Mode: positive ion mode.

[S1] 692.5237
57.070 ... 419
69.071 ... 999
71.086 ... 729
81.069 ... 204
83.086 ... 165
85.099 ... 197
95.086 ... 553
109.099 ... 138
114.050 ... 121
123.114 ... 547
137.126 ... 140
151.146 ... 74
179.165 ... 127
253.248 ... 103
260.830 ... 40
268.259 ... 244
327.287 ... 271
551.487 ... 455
Likely the lipid PE 32:0 (C37H74NO8P, [M+H]+). Confidence 0.78. Eluted at 33.9 min.
Annotated peaks: 57.070 C4H9+ | 69.071 C5H9+ | 71.086 C5H11+ | 81.069 C6H9+ | 83.086 C6H11+ | 95.086 C7H11+ | 109.099 C8H13+ | 123.114 C9H15+ | 151.146 C11H19+ | 253.248 C17H33O+ | 268.259 C17H34NO+ | 327.287 C20H39O3+

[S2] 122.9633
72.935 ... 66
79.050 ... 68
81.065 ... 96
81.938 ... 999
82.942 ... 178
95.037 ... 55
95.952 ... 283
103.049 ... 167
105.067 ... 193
Reads as inorganic or metal-containing ion. Confidence 0.80. Eluted at 34.5 min.

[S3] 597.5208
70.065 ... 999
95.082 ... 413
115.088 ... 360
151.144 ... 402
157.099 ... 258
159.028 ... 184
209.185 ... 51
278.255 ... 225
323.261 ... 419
Best ion formula, uncertain: C35H69N2O5+. A better scan would help confirm this. Confidence 0.70. Eluted at 33.1 min.
Possible structures for C35H68N2O5 [M+H]+ (probability): 5-amino-2-(9-decanoyloxyicosanoylamino)pentanoic acid, CCCCCCCCCCCC(CCCCCCCC(=O)NC(CCCN)C(=O)O)OC(=O)CCCCCCCCC 0.10 | 5-amino-2-(9-undecanoyloxynonadecanoylamino)pentanoic acid, CCCCCCCCCCC(=O)OC(CCCCCCCCCC)CCCCCCCC(=O)NC(CCCN)C(=O)O 0.03 | 5-amino-2-(7-icosanoyloxydecanoylamino)pentanoic acid, CCCCCCCCCCCCCCCCCCCC(=O)OC(CCC)CCCCCC(=O)NC(CCCN)C(=O)O 0.03 | none of these 0.84
Annotated peaks: 70.065 C4H8N+ | 157.099 C12H13+ | 159.028 C6H7O5+

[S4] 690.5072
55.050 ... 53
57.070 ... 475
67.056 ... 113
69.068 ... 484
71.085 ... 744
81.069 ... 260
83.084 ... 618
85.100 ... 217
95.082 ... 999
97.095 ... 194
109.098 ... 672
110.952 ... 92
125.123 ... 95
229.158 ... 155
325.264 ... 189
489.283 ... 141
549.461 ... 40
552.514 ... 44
Composition C37H73NO8P+; not identified further. Confidence 1.00. Eluted at 28.9 min.
Annotated peaks: 57.070 C4H9+ | 69.068 C5H9+ | 71.085 C5H11+ | 81.069 C6H9+ | 83.084 C6H11+ | 85.100 C6H13+ | 229.158 C16H21O+ | 549.461 C31H66O5P+

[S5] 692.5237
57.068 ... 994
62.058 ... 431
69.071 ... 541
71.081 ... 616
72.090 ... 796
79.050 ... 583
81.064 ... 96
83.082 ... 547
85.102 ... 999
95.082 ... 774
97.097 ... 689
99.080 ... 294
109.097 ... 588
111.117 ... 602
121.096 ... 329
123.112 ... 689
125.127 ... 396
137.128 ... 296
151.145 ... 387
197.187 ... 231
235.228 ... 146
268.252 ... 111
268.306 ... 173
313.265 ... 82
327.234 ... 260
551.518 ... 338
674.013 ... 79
Composition C37H75NO8P+; not identified further. Some main peaks are unassigned, so the spectrum may be mixed. Eluted at 29.0 min.

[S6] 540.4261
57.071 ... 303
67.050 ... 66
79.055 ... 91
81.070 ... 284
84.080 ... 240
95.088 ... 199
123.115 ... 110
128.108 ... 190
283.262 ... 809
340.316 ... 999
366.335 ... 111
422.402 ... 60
Likely formula C31H57NO6 ([M+H]+, ion C31H58NO6+). Confidence 0.79. Eluted at 30.1 min.
Possible structures for C31H57NO6 [M+H]+ (probability): CCCCCCCCCCCCCCCC(=O)OCCN1C(C)(C)CC(OC(=O)CCC(=O)O)CC1(C)C (in silico) 0.18 | none of these 0.82
Annotated peaks: 57.071 C4H9+ | 79.055 C6H7+ | 81.070 C6H9+ | 84.080 C5H10N+ | 123.115 C9H15+ | 283.262 C18H35O2+ | 340.316 C21H42NO2+ | 366.335 C23H44NO2+

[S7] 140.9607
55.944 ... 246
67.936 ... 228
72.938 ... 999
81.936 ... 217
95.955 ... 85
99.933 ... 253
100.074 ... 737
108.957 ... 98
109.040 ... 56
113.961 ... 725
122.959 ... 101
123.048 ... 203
Reads as inorganic or metal-containing ion. Confidence 0.80. Eluted at 34.6 min.

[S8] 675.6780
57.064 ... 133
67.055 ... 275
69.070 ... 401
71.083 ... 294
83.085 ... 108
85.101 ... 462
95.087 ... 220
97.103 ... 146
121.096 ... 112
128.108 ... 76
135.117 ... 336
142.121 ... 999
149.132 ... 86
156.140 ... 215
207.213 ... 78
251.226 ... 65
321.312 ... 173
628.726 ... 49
Composition C44H87N2O2+; not identified further. A better scan would help confirm this. Confidence 0.92. Eluted at 31.7 min.
Annotated peaks: 67.055 C5H7+ | 69.070 C5H9+ | 83.085 C6H11+ | 85.101 C6H13+ | 95.087 C7H11+ | 121.096 C4H13N2O2+ | 128.108 C7H14NO+ | 135.117 C10H15+ | 142.121 C8H16NO+ | 149.132 C11H17+ | 321.312 C22H41O+

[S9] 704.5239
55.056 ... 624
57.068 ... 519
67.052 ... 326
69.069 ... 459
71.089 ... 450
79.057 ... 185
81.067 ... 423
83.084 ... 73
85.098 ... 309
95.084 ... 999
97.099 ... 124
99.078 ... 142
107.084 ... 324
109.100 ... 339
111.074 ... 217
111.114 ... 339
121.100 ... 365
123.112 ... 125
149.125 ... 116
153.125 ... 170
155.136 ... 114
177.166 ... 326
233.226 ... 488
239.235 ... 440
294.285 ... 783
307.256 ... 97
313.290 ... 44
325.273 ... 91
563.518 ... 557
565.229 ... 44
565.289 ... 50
Likely formula C38H71O8P ([M+NH4]+, ion C38H75NO8P+). Confidence 0.83. Eluted at 29.0 min.
Possible structures for C38H74NO8P [M+H]+ (probability): CCCCCCCCCCCCCCCC(=O)OCC(COP(=O)(O)OCCN)OC(=O)CCCCCCCC1CC1CCCCCC 0.06 | none of these 0.94
Annotated peaks: 57.068 C4H9+ | 67.052 C5H7+ | 69.069 C5H9+ | 83.084 C6H11+ | 95.084 C7H11+ | 97.099 C7H13+ | 99.078 C6H11O+ | 107.084 C8H11+ | 109.100 C8H13+ | 121.100 C9H13+ | 153.125 C10H17O+ | 233.226 C17H29+ | 239.235 C16H31O+ | 313.290 C23H37+ | 325.273 C20H37O3+ | 563.518 C33H72O4P+

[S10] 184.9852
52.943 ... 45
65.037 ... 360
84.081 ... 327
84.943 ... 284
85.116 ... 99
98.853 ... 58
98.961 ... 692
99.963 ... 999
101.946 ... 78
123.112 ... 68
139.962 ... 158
Reads as inorganic or metal-containing ion. A better scan would help confirm this. Confidence 0.76. Eluted at 34.4 min.

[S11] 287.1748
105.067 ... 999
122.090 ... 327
Best ion formula, uncertain: C17H23N2O2+. This ion alone may not settle the call. Confidence 0.89. Eluted at 29.8 min.
Annotated peaks: 105.067 C8H9+

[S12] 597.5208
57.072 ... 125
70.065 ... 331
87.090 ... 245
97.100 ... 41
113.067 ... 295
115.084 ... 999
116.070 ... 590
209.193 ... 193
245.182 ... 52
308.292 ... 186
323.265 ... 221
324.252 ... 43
Likely formula C35H68N2O5 ([M+H]+, ion C35H69N2O5+). Eluted at 31.5 min.

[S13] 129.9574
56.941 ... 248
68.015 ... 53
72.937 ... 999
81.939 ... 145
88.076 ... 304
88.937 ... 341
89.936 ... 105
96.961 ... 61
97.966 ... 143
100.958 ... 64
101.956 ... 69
Reads as inorganic or metal-containing ion. A better scan would help confirm this. Confidence 0.67. Eluted at 34.5 min.

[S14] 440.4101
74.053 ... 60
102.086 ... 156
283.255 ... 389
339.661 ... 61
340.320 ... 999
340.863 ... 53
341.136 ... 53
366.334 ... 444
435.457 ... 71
Best ion formula, uncertain: C27H54NO3+. Confidence 0.51. Eluted at 31.1 min.
Annotated peaks: 340.320 C21H42NO2+ | 366.334 C23H44NO2+ (loss of C4H10O)

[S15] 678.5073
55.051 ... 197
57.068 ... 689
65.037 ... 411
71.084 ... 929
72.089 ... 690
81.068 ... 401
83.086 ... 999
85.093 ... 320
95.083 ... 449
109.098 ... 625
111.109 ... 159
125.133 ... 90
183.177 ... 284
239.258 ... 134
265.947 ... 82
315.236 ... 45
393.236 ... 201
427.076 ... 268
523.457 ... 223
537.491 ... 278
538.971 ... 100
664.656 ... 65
Likely the lipid PE 31:0 (C36H72NO8P, [M+H]+). Confidence 0.85. Eluted at 33.9 min.
Annotated peaks: 57.068 C4H9+ | 65.037 C5H5+ | 71.084 C5H11+ | 81.068 C6H9+ | 83.086 C6H11+ | 125.133 C9H17+ | 393.236 C19H38O6P+

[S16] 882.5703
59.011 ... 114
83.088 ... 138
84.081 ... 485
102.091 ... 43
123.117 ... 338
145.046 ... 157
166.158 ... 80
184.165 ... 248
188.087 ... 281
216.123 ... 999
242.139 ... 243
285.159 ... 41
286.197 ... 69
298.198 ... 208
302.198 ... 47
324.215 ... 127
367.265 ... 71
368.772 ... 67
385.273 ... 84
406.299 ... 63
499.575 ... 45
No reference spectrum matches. No confident formula. Fragments with one fitting formula: 123.117 C9H15+, 84.081 C5H10N+, 59.011 C2H3O2+. Eluted at 34.3 min.

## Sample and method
Organism: Streptomyces sp.
Mass spectrometer: 6530A Q-TOF LC/MS
Latitude and longitude as deposited: 18.06 N, 89.48 W
Strain: KL118A
Study: Mexican Actinobacterial Isolates
